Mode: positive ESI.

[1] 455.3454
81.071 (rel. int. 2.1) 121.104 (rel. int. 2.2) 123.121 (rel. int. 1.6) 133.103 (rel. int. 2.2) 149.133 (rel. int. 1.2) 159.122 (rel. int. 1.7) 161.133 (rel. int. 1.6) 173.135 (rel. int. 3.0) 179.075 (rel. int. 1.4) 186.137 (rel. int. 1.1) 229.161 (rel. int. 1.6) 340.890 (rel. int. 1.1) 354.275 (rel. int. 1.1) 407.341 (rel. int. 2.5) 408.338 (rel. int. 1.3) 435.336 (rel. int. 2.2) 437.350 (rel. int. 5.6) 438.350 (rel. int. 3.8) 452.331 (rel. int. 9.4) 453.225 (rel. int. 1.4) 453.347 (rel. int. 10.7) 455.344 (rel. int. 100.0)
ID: Precursor loses HF to 435.336, CH4S to 407.341. By mass alone: 149.133 C11H17+, 81.071 C6H9+. No formula scored well. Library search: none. It comes off at 8.4 min.

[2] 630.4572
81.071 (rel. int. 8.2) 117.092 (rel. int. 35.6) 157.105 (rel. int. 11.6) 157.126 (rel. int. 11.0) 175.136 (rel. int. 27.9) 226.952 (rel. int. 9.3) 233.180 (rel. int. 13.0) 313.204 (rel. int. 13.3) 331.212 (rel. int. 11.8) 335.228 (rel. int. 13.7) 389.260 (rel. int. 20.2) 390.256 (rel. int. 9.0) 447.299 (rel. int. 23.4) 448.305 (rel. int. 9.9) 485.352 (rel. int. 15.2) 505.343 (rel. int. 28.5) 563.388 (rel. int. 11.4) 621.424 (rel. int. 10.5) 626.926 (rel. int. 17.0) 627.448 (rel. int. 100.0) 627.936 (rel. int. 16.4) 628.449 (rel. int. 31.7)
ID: Best ion formula, uncertain: C32H65NNaO9+. This ion alone may not settle the call. It comes off at 8.6 min.

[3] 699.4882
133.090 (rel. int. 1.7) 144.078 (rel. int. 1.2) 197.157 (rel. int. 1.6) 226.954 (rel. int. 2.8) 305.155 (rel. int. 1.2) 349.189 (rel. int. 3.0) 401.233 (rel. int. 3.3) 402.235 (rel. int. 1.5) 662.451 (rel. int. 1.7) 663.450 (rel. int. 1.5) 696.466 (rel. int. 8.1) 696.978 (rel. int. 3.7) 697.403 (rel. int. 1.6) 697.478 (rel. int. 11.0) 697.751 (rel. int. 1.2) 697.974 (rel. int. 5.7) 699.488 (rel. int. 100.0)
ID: Best ion formula, uncertain: C38H69NO8P+. What was isolated is the M+1 isotope of that ion. It comes off at 9.1 min.

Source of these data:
Sample origin: Homo sapiens
Instrument: impact
Method: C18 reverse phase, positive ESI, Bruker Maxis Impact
Clinical group: healthy
Material: feces
Extract: methanol-water (1:1)
Study: SEED Grants - - Fecal
Keywords: GNPS, SEED Grants, Metabolomics, Fecal
